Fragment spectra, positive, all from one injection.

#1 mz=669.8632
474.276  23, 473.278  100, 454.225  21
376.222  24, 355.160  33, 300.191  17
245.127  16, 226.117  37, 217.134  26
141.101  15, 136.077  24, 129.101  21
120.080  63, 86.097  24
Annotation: Low-mass fragments fit 86.097 C5H12N+. Often a marker: 86.097 (leucine or isoleucine immonium); isomers are possible. It comes off at 4.2 min.

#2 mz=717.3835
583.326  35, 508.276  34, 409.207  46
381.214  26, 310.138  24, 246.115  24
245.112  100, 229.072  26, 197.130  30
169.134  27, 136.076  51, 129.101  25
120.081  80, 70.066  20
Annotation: Low-mass fragments fit 70.066 C4H8N+. Often a marker: 70.066 (proline immonium); isomers are possible. It comes off at 4.6 min.

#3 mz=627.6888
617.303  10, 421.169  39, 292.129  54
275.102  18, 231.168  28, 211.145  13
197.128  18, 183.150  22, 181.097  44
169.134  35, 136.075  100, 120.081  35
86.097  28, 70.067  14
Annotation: Low-mass fragments fit 86.097 C5H12N+, 70.067 C4H8N+. Often a marker: 86.097 (leucine or isoleucine immonium); isomers are possible. It comes off at 4.5 min.

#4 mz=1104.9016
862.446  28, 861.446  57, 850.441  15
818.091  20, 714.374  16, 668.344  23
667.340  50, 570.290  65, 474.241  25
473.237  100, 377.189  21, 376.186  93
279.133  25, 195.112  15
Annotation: Not annotated. It comes off at 4.3 min.

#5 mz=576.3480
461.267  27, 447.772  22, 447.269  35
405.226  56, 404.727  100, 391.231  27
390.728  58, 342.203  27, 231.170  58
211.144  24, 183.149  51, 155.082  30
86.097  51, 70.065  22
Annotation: Low-mass fragments fit 86.097 C5H12N+, 70.065 C4H8N+. Often a marker: 86.097 (leucine or isoleucine immonium), 70.065 (proline immonium); isomers are possible. It comes off at 4.2 min.

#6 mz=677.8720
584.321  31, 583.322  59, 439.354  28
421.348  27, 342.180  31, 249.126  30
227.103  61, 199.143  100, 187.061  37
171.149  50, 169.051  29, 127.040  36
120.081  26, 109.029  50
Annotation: No annotation. It comes off at 4.5 min.

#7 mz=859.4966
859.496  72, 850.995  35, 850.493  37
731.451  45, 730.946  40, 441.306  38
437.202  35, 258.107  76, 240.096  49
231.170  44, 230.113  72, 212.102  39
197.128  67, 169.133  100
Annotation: No annotation. It comes off at 4.5 min.

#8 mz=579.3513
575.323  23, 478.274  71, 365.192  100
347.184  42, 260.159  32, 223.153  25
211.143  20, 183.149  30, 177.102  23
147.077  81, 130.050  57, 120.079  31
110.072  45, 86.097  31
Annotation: Low-mass fragments fit 86.097 C5H12N+. Often a marker: 86.097 (leucine or isoleucine immonium); isomers are possible. It comes off at 4.4 min.

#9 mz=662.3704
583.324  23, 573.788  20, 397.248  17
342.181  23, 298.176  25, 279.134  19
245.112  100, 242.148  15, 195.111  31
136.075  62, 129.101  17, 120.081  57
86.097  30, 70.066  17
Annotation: Low-mass fragments fit 86.097 C5H12N+, 70.066 C4H8N+. Often a marker: 86.097 (leucine or isoleucine immonium), 70.066 (proline immonium); isomers are possible. It comes off at 4.3 min.

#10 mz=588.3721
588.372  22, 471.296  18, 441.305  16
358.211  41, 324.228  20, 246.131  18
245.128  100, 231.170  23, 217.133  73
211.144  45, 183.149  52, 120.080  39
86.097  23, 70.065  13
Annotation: Low-mass fragments fit 86.097 C5H12N+, 70.065 C4H8N+. Often a marker: 86.097 (leucine or isoleucine immonium); isomers are possible. It comes off at 4.2 min.

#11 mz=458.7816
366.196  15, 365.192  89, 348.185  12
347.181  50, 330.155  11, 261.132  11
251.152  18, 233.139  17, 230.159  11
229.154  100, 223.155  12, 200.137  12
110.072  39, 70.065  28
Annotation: Low-mass fragments fit 70.065 C4H8N+. Often a marker: 70.065 (proline immonium); isomers are possible. It comes off at 4.3 min.

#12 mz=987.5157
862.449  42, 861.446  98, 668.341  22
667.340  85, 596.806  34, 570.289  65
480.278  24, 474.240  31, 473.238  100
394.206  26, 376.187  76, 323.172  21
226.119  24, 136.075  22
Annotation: Not annotated. It comes off at 4.3 min.

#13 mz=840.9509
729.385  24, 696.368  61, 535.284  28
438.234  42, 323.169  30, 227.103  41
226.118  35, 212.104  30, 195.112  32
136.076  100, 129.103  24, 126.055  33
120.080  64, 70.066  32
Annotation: Low-mass fragments fit 70.066 C4H8N+. Often a marker: 70.066 (proline immonium); isomers are possible. It comes off at 4.6 min.

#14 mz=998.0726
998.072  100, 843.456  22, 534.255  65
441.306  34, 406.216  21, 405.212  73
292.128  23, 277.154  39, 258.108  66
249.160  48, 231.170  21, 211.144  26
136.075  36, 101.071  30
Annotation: Low-mass fragments fit 101.071 C4H9N2O+. It comes off at 4.6 min.

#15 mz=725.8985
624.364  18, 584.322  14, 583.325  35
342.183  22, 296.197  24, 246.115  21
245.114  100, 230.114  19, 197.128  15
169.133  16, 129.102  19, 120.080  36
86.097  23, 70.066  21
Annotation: Low-mass fragments fit 86.097 C5H12N+, 70.066 C4H8N+. Often a marker: 86.097 (leucine or isoleucine immonium), 70.066 (proline immonium); isomers are possible. It comes off at 4.3 min.

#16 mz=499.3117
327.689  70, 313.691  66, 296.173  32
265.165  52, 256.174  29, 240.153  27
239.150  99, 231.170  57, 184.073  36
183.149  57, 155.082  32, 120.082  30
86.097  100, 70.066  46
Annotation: Low-mass fragments fit 120.082 C8H10N+, 86.097 C5H12N+, 70.066 C4H8N+. Often a marker: 120.082 (phenylalanine immonium), 70.066 (proline immonium); isomers are possible. It comes off at 4.2 min.

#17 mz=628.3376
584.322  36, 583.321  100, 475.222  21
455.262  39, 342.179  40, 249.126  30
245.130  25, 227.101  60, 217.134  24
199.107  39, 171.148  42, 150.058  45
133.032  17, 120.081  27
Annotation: Losses from the precursor: CH3NO to 583.321. It comes off at 4.4 min.

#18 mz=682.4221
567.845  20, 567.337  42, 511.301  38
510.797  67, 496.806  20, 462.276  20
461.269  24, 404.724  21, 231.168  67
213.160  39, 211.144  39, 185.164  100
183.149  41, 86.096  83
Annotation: Low-mass fragments fit 86.096 C5H12N+. Often a marker: 86.096 (leucine or isoleucine immonium); isomers are possible. It comes off at 4.4 min.

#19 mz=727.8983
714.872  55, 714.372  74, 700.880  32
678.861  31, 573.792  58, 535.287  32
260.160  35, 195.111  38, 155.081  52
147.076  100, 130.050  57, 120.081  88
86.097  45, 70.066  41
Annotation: Low-mass fragments fit 147.076 C5H11N2O3+, 86.097 C5H12N+, 70.066 C4H8N+. Often a marker: 86.097 (leucine or isoleucine immonium), 70.066 (proline immonium); isomers are possible. It comes off at 4.4 min.

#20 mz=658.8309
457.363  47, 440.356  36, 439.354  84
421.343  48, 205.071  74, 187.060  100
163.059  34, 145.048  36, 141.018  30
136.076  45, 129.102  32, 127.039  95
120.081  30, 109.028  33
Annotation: No annotation. It comes off at 4.3 min.

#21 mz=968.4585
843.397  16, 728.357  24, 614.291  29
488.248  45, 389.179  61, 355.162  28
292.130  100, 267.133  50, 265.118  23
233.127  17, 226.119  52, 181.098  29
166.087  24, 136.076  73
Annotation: No annotation. It comes off at 4.1 min.

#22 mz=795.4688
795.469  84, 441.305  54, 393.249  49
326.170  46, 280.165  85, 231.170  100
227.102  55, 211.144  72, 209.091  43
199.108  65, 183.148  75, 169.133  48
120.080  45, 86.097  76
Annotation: Low-mass fragments fit 86.097 C5H12N+. Often a marker: 86.097 (leucine or isoleucine immonium); isomers are possible. It comes off at 4.5 min.

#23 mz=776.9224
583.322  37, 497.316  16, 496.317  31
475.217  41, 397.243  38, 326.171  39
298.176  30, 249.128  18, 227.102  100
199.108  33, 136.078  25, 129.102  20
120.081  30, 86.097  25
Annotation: Low-mass fragments fit 86.097 C5H12N+. Often a marker: 86.097 (leucine or isoleucine immonium); isomers are possible. It comes off at 4.6 min.

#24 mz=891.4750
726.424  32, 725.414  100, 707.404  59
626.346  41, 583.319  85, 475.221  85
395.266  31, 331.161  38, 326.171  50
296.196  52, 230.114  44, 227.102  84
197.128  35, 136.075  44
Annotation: No annotation. It comes off at 4.6 min.

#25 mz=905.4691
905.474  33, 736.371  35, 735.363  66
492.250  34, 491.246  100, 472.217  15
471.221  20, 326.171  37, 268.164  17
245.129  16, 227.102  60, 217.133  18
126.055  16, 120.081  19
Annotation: Unknown. It comes off at 4.3 min.

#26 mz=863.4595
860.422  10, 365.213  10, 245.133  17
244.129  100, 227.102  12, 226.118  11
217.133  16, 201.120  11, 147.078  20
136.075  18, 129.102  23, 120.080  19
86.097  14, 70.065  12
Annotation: Low-mass fragments fit 86.097 C5H12N+, 70.065 C4H8N+. It comes off at 4.4 min.

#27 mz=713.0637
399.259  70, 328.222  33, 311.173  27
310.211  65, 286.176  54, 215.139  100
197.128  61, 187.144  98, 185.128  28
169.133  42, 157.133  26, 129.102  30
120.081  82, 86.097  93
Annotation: Low-mass fragments fit 86.097 C5H12N+. Often a marker: 86.097 (leucine or isoleucine immonium); isomers are possible. It comes off at 4.3 min.

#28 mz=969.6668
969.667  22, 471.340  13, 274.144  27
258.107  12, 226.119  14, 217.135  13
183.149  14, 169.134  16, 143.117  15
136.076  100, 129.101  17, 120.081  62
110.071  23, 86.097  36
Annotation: Low-mass fragments fit 86.097 C5H12N+. Often a marker: 86.097 (leucine or isoleucine immonium); isomers are possible. It comes off at 4.7 min.

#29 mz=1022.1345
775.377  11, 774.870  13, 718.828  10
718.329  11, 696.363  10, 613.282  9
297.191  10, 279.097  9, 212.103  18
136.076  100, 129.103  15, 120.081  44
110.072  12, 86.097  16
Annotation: Low-mass fragments fit 86.097 C5H12N+. Often a marker: 86.097 (leucine or isoleucine immonium); isomers are possible. It comes off at 4.7 min.

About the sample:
Source: Homo sapiens
Mass spectrometer: maXis
Extract: methanol
Material: saliva
Time: time point 4
Title: SEED - Saliva Metabolomics
